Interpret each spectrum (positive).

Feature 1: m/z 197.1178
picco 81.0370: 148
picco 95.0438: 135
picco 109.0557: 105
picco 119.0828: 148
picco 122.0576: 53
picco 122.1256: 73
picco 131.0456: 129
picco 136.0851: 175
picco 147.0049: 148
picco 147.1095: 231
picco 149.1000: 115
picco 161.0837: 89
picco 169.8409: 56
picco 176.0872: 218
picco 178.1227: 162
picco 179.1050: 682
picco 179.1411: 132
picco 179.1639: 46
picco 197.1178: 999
Composition C11H17O3+; not identified further. This scan alone may not settle the call. Some main peaks are unassigned, so the spectrum may be mixed. Eluted at 5.1 min.

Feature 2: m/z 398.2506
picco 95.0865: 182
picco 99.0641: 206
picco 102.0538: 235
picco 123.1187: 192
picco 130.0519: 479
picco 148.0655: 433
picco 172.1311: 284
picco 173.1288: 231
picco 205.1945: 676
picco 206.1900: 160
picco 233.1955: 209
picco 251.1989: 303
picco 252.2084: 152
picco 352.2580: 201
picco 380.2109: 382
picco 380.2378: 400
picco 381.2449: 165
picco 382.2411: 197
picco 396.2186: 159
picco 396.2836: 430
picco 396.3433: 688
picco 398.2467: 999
Low-mass fragments fit 102.0538 C4H8NO2+, 95.0865 C7H11+. Eluted at 5.1 min.

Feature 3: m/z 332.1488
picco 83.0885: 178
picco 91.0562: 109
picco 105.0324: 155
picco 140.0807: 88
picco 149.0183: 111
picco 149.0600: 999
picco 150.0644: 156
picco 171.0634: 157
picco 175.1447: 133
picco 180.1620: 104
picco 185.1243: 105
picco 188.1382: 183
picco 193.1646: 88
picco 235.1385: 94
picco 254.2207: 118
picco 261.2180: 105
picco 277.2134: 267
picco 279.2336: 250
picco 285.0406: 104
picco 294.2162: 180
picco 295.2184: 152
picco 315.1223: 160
Best ion formula, uncertain: C18H22NO5+. This scan alone may not settle the call. Eluted at 5.1 min.

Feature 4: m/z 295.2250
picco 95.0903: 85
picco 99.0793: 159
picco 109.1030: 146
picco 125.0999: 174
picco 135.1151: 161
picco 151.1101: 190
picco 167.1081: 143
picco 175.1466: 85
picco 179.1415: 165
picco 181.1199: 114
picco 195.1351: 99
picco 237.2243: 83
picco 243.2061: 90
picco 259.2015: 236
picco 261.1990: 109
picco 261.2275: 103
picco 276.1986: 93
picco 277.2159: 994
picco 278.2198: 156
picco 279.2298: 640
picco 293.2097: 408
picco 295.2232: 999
Precursor loses H2O to 277.2159. Tentative formulas, best first: C18H31O3+ (55% of fragment height). If C18H31O3+: assigned ions: 277.2159 C18H29O2+, 179.1415 C12H19O+, 175.1466 C13H19+, 167.1081 C10H15O2+, 151.1101 C10H15O+, 109.1030 C8H13+, 99.0793 C6H11O+. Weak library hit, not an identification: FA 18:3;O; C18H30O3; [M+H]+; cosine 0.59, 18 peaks. Eluted at 5.1 min.

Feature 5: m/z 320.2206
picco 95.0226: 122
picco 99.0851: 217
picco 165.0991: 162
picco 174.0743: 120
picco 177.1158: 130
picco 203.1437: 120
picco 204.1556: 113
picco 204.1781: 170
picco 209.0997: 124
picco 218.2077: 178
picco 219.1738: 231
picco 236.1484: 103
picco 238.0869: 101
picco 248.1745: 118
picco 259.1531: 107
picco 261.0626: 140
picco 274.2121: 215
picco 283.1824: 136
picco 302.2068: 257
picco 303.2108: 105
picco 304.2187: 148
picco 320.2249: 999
Best ion formula, uncertain: C19H30NO3+. Eluted at 5.2 min.

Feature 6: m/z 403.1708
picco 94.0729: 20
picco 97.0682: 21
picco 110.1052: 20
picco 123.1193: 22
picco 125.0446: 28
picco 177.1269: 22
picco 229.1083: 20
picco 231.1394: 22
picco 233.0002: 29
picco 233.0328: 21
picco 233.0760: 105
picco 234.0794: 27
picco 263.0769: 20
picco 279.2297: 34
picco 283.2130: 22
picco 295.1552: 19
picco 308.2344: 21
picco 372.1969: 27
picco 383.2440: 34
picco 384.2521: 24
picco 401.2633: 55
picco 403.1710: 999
Best ion formula, uncertain: C20H28NaO7+. Eluted at 5.2 min.

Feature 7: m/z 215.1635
picco 95.0857: 80 "C7H11+"
picco 97.0841: 150
picco 109.0658: 157 "C7H9O+"
picco 121.0923: 69
picco 161.1343: 526 "C12H17+ (loss of 3 H2O)"
picco 162.1395: 64
picco 174.0815: 124
picco 179.1376: 255
picco 180.1518: 149
picco 196.1284: 55
picco 197.1531: 999 "C12H21O2+ (loss of H2O)"
picco 198.0811: 49
picco 198.1429: 72
picco 198.1688: 77
picco 198.1816: 98
picco 215.1654: 115 "precursor"
Best ion formula, uncertain: C12H23O3+. Eluted at 5.2 min.
Ranked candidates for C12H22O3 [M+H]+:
  12-oxododecanoic acid, O=CCCCCCCCCCCC(=O)O: 0.07
  3-(1-hydroxyoctyl)oxolan-2-one, CCCCCCCC(O)C1CCOC1=O: 0.04
  something else: 0.89

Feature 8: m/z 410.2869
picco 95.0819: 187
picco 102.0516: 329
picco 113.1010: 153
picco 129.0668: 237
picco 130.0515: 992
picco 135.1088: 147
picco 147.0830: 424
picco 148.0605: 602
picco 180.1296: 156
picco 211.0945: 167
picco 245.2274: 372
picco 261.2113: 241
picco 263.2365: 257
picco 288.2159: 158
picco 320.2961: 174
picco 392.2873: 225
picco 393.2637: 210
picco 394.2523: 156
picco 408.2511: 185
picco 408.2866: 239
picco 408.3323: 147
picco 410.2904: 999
Best ion formula, uncertain: C23H40NO5+. Eluted at 5.2 min.

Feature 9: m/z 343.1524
picco 101.1182: 48
picco 105.0341: 124 "C7H5O+"
picco 127.0996: 41
picco 157.1056: 39
picco 157.1251: 60
picco 163.0754: 999 "C10H11O2+"
picco 164.0746: 157
picco 169.0863: 40 "C9H13O3+"
picco 183.1009: 40
picco 185.0390: 44
picco 189.1092: 60
picco 197.1273: 39
picco 207.1150: 51 "C16H15+"
picco 215.1221: 65
picco 217.1159: 72
picco 277.0609: 49
picco 278.2244: 43
picco 279.2325: 62
picco 308.1767: 67
picco 309.2023: 83
picco 322.1736: 43
picco 324.2296: 42
[M+H]+ of C20H22O5; best candidate, uncertain: Di(propylene glycol) dibenzoate, CC(COCC(C)OC(=O)c1ccccc1)OC(=O)c1ccccc1. Eluted at 5.2 min.
Ranked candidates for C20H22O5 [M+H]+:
  Di(propylene glycol) dibenzoate, CC(COCC(C)OC(=O)c1ccccc1)OC(=O)c1ccccc1: 0.54
  2-(2-benzoyloxypropoxy)propyl benzoate, CC(COC(=O)c1ccccc1)OCC(C)OC(=O)c1ccccc1: 0.03
  3-(2-benzoyloxypropoxy)propyl benzoate, CC(COCCCOC(=O)c1ccccc1)OC(=O)c1ccccc1: 0.03
  something else: 0.40

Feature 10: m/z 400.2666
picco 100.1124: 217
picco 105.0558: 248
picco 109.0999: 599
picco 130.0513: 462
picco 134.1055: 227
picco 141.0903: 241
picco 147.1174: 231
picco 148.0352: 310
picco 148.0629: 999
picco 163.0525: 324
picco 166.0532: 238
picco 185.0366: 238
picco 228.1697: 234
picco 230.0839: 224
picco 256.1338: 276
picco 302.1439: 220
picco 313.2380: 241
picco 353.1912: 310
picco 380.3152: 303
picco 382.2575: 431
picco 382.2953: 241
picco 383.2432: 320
Best ion formula, uncertain: C21H38NO6+. This scan alone may not settle the call. Some main peaks are unassigned, so the spectrum may be mixed. Eluted at 5.2 min.

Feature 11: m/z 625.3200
picco 109.1026: 122 "C8H13+"
picco 171.0824: 123 "C12H11O+"
picco 173.1116: 127
picco 207.1380: 126
picco 277.2114: 232 "C16H30NaO2+"
picco 279.2310: 673
picco 280.2379: 204
picco 291.1967: 215 "C18H27O3+"
picco 292.1985: 118
picco 293.2003: 144
picco 295.2035: 168
picco 295.2338: 166
picco 297.2469: 208
picco 298.2498: 121
picco 309.1923: 258 "C14H29O7+"
picco 310.2459: 125
picco 437.1967: 146 "C17H34NaO11+"
picco 622.0085: 292
picco 622.4582: 254
picco 623.3287: 161
picco 623.4252: 247
picco 625.3185: 999 "precursor"
Best ion formula, uncertain: C30H50NaO12+. Eluted at 5.2 min.

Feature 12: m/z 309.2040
picco 107.0897: 28
picco 109.1048: 43
picco 137.0914: 40
picco 163.1124: 76 "C11H15O+"
picco 165.0918: 64 "C10H13O2+"
picco 171.1168: 27
picco 179.1068: 137 "C11H15O2+"
picco 189.1275: 46 "C13H17O+"
picco 207.1357: 231
picco 245.1921: 71 "C17H25O+ (loss of CH2O2 + H2O)"
picco 263.1998: 41 "C17H27O2+ (loss of CH2O2)"
picco 273.1836: 177 "C18H25O2+ (loss of 2 H2O)"
picco 274.1939: 51
picco 291.1299: 52
picco 291.1941: 999 "C18H27O3+ (loss of H2O)"
picco 292.1977: 219
picco 293.2132: 29
picco 309.2056: 52 "precursor"
Best ion formula, uncertain: C18H29O4+. Eluted at 5.3 min.

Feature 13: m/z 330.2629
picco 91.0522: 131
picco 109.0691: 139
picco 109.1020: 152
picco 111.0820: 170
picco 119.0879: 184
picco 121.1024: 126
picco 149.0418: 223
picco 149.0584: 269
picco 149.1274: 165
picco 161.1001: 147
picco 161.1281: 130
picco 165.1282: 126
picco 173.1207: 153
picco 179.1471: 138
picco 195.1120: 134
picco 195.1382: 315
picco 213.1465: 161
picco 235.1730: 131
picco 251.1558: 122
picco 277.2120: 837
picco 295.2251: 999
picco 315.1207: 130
Composition C18H36NO4+; not identified further. Some main peaks are unassigned, so the spectrum may be mixed. Eluted at 5.3 min.

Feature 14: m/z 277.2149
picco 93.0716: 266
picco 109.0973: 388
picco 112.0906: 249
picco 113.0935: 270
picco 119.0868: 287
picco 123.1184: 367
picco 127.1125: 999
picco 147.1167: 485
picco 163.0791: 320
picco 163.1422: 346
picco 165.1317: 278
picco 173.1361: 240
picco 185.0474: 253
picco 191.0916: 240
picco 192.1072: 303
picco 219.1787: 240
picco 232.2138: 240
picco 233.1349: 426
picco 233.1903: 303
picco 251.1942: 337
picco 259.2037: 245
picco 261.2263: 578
Precursor loses H2O to 259.2037. Low-mass fragments fit 123.1184 C9H15+, 93.0716 C7H9+. Eluted at 5.3 min.

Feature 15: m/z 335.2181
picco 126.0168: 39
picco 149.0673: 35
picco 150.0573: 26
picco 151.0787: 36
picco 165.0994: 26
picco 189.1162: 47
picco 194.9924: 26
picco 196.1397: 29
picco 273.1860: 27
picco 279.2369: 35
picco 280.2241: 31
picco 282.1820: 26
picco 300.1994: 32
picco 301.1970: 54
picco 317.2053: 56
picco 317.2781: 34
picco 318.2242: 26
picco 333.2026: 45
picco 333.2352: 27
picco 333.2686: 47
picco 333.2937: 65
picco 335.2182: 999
Best ion formula, uncertain: C20H31O4+. This scan alone may not settle the call. Eluted at 5.3 min.

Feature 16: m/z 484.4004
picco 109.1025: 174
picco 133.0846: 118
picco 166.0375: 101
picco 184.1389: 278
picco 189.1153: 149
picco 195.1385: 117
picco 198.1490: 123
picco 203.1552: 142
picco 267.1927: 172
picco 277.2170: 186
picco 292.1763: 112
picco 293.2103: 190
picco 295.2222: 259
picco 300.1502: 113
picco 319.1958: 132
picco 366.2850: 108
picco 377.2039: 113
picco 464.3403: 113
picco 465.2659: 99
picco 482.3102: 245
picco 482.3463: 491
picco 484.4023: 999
Best ion formula, uncertain: C28H54NO5+. This scan alone may not settle the call. Eluted at 5.3 min.

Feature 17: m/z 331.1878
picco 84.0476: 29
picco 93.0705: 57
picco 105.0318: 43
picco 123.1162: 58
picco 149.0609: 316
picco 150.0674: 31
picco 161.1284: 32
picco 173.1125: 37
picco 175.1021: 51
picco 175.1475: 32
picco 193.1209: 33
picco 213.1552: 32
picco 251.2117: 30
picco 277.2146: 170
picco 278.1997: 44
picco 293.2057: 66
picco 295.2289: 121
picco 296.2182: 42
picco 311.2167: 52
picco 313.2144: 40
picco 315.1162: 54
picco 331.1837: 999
Low-mass fragments fit 93.0705 C7H9+. Eluted at 5.3 min.

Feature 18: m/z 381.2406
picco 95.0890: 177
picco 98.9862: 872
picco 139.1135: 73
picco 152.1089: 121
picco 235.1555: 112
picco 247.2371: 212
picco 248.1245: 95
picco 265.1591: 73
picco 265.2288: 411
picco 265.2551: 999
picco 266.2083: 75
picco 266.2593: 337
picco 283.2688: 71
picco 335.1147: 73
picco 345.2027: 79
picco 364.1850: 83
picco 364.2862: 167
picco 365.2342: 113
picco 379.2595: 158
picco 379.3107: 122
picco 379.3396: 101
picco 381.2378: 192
Low-mass fragments fit 152.1089 C9H14NO+, 139.1135 C9H15O+. Eluted at 5.3 min.

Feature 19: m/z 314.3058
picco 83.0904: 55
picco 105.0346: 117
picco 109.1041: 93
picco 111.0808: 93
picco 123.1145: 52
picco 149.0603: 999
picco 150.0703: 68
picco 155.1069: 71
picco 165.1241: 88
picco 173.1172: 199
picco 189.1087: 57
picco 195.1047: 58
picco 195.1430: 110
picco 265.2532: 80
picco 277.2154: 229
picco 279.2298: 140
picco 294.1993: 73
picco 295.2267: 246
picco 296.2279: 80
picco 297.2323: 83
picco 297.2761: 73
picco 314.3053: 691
Best ion formula, uncertain: C19H40NO2+. This scan alone may not settle the call. Eluted at 5.3 min.

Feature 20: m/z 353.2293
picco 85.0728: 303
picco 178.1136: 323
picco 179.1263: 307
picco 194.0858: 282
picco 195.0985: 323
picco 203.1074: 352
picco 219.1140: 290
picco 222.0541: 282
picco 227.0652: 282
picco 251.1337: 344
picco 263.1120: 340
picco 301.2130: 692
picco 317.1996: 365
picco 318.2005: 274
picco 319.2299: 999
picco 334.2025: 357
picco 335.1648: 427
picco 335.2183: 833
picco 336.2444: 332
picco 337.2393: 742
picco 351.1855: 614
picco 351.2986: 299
Best ion formula, uncertain: C20H33O5+. This scan alone may not settle the call. Some main peaks are unassigned, so the spectrum may be mixed. Eluted at 5.3 min.

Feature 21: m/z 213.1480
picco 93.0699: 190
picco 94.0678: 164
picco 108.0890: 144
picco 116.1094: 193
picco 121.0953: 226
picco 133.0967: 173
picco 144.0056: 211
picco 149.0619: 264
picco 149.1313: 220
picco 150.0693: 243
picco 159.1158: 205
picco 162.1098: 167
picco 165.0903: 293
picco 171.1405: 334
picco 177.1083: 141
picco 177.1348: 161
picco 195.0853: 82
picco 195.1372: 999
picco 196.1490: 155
Best ion formula, uncertain: C12H21O3+. Some main peaks are unassigned, so the spectrum may be mixed. Eluted at 5.4 min.

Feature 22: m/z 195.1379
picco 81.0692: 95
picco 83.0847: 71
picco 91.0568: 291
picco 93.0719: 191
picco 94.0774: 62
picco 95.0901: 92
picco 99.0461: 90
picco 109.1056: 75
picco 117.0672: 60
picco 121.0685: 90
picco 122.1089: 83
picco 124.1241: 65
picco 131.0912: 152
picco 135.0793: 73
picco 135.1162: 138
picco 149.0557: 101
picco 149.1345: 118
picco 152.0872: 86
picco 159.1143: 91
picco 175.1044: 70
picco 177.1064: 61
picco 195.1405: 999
Composition C12H19O2+; not identified further. Eluted at 5.4 min.

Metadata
Organism or sample type: Homo sapiens
Acquired on: maXis
This injection: method: reverse phase C18, positive ESI, maXis II; treatment: decomposition of donor body outdoors; extract: 80% methanol; clinical group: deceased; material: skin swab
Data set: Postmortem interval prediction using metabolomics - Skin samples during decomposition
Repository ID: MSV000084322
